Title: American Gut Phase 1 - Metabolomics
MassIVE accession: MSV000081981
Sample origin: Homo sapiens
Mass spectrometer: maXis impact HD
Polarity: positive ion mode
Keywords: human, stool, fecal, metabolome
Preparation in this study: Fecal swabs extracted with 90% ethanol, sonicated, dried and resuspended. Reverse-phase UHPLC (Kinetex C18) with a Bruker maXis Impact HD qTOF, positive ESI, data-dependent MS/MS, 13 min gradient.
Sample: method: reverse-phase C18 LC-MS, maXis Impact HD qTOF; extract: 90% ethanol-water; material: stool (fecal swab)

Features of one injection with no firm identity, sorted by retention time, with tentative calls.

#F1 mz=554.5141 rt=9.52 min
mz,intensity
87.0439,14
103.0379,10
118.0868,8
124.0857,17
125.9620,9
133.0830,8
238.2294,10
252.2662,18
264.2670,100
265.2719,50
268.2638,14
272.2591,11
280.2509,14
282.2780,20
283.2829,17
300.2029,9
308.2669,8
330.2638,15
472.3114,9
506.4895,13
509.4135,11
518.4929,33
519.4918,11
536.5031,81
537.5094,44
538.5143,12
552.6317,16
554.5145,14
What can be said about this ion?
The ion is C34H68NO4+.

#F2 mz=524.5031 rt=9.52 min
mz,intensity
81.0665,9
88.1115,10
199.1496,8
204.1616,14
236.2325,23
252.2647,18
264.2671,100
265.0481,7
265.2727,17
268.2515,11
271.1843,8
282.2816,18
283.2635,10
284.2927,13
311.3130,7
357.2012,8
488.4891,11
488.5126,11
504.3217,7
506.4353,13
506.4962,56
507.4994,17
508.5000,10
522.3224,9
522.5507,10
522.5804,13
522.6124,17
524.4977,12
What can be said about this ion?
Ion C33H66NO3+, likely [M+H]+ of C33H65NO3; structure open.

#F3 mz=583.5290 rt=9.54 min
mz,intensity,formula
81.0703,2,
95.0865,3,
109.1014,3,
115.0758,3,
121.0990,4,
139.1103,3,
141.1283,3,
143.1057,3,
157.1232,4,
167.1468,3,
191.1798,3,
199.1692,5,C12H23O2+
205.1934,3,
227.2041,5,
247.2401,20,
265.2532,38,
266.2601,11,
283.2628,100,C18H35O2+
284.2664,17,
285.2722,5,
299.2595,21,
300.2592,5,
301.2681,3,
529.4971,7,C36H65O2+ loss of 3 H2O
530.5062,4,
547.5038,7,
548.5107,5,
564.5503,3,
Annotation?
Ion C36H71O5+, likely [M+H]+ of C36H70O5; structure open. This scan alone may not settle the call. Confidence 0.75.
Chance of each structure for C36H70O5 [M+H]+: 12-(7-hydroxyoctadecanoyloxy)octadecanoic acid, CCCCCCCCCCCC(O)CCCCCC(=O)OC(CCCCCC)CCCCCCCCCCC(=O)O: 16%; 12-(12-hydroxyoctadecanoyloxy)octadecanoic acid, CCCCCCC(O)CCCCCCCCCCC(=O)OC(CCCCCC)CCCCCCCCCCC(=O)O: 14%; 4-(12-hydroxyoctadecanoyloxy)octadecanoic acid, CCCCCCCCCCCCCCC(CCC(=O)O)OC(=O)CCCCCCCCCCC(O)CCCCCC: 3%; something else: 67%

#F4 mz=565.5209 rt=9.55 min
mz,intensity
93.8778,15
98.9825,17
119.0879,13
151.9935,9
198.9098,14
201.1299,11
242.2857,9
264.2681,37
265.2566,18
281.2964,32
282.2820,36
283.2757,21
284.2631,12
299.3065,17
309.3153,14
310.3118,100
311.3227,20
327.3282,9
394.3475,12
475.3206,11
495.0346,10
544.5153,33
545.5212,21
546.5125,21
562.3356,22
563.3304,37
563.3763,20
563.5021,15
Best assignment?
The ion is C36H69O4+. This scan alone may not settle the call. Some main peaks are unassigned, so the spectrum may be mixed.

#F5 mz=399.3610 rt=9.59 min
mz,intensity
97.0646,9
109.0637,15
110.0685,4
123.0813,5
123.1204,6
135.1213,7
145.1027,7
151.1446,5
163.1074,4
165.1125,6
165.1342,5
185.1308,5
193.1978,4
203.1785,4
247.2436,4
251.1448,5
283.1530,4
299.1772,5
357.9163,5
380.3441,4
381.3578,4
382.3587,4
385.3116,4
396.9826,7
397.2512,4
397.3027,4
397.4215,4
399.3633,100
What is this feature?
Best ion formula, uncertain: C28H47O+. This scan alone may not settle the call.

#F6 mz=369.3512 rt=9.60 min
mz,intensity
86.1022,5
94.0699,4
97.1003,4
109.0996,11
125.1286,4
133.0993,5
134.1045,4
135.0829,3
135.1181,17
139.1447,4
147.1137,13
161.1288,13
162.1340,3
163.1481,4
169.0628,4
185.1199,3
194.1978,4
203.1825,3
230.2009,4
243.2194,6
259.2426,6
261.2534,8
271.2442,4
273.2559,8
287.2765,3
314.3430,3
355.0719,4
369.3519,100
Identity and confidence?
The ion is C27H45+. This scan alone may not settle the call.

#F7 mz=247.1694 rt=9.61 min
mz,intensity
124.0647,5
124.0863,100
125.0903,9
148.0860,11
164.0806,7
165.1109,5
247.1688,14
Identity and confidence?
The ion is C16H23O2+. This scan alone may not settle the call. Some main peaks are unassigned, so the spectrum may be mixed.

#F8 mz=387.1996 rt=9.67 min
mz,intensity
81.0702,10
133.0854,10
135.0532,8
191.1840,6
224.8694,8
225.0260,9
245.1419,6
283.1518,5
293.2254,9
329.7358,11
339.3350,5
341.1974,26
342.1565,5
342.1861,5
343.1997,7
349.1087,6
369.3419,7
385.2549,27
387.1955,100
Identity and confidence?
By mass alone: 81.0702 C6H9+.

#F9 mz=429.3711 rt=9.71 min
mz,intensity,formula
85.1003,4,C6H13+
99.1169,3,C7H15+
137.0945,6,
162.0704,2,
163.1118,10,C11H15O+
164.0809,2,
164.1127,3,
165.0907,46,C10H13O2+
166.0889,4,
177.0892,3,
187.0969,2,
189.1293,2,
191.1047,5,
201.1271,3,C14H17O+
205.1267,4,
215.1476,3,
219.1405,4,
228.1213,2,
233.1233,2,
233.1614,2,
275.1941,3,
303.2383,2,
317.2496,2,
322.9828,2,
386.3579,2,
427.3008,13,
427.4656,2,
429.3725,100,precursor
Which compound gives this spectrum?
The ion is C29H49O2+. This scan alone may not settle the call. Confidence 0.97.

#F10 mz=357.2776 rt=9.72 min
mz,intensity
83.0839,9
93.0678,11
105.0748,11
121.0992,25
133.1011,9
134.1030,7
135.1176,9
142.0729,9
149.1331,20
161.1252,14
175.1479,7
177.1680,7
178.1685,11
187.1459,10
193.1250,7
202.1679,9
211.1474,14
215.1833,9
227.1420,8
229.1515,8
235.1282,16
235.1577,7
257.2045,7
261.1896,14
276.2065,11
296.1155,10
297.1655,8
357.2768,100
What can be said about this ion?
The ion is C24H37O2+. This scan alone may not settle the call.

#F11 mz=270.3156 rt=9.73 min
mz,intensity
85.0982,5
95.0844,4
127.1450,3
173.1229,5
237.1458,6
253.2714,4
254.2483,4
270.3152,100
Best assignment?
Best ion formula, uncertain: C18H40N+.

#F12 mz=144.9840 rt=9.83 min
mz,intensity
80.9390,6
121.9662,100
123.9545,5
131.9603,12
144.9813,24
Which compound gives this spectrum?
Likely inorganic or metal-containing ion. This scan alone may not settle the call. Confidence 0.57.

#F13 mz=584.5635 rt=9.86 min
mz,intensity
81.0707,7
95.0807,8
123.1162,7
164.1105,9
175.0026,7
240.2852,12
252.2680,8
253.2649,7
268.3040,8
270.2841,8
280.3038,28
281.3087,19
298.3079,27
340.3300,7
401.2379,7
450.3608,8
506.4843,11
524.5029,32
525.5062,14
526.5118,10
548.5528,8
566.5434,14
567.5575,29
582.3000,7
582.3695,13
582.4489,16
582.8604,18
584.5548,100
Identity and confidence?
By mass alone: 123.1162 C9H15+.

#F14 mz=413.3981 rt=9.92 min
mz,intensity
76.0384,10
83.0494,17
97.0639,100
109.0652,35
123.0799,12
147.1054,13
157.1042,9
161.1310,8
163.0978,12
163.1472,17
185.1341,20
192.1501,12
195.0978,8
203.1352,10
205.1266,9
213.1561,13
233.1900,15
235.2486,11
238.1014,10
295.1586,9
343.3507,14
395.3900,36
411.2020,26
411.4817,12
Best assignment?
By mass alone: 163.1472 C12H19+, 163.0978 C8H11N4+, 123.0799 C8H11O+, 109.0652 C7H9O+, 83.0494 C5H7O+.

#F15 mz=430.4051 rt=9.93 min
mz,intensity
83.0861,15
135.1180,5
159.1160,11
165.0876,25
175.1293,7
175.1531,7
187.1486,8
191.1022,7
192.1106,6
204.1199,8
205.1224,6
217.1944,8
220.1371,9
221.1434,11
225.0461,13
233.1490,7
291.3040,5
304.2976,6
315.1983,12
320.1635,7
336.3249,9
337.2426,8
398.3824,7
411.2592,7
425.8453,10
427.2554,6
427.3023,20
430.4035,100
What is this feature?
Best ion formula, uncertain: C29H52NO+. This scan alone may not settle the call.

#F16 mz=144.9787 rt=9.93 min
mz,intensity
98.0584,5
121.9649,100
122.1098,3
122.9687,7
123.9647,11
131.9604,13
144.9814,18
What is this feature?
Likely inorganic or metal-containing ion. Confidence 0.80.

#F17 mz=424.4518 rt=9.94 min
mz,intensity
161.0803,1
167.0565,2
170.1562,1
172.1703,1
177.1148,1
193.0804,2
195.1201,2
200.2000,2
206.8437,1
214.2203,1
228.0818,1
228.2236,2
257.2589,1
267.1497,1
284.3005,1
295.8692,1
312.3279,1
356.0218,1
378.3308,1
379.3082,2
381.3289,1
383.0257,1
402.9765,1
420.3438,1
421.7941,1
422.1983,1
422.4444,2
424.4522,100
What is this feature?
Best ion formula, uncertain: C28H58NO+. This scan alone may not settle the call.

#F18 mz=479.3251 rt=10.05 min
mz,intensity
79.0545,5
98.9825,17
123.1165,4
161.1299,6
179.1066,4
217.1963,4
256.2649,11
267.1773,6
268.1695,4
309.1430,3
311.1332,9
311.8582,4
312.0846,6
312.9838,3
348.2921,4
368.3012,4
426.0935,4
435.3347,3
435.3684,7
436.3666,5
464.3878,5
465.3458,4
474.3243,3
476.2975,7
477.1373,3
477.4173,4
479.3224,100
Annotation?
Mass differences fit CO2 to 435.3347. By mass alone: 123.1165 C9H15+, 79.0545 C6H7+.

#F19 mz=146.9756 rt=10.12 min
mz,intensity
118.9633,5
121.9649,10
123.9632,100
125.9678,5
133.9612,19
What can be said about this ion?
Likely inorganic or metal-containing ion. Confidence 0.80.
